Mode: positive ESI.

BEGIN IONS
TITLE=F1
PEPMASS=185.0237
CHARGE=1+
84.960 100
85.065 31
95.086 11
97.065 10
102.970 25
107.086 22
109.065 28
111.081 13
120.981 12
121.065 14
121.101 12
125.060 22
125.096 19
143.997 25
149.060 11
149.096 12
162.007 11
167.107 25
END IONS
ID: Reads as calcium adduct ion (CaC6H8N3Na+). This scan alone may not settle the call. Confidence 0.72. RT = 70 s

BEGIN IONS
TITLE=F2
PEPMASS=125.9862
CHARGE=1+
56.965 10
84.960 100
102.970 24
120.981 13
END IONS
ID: Reads as calcium adduct ion (CaC3H4NO2+). Confidence 0.65. RT = 71 s

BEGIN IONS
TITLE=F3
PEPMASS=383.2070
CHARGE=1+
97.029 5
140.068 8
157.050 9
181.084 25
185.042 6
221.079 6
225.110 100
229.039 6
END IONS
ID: Tentative composition C20H31O7+. The call may need more than this one scan. RT = 72 s

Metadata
Source: Homo sapiens
Instrument: Q Exactive
Extract: ethanol-water (9:1)
Method: C18 positive ESI, Q Exactive
Clinical group: healthy
Material: oral cavity
Dataset: Amerindians UrbanizationGradient
Repository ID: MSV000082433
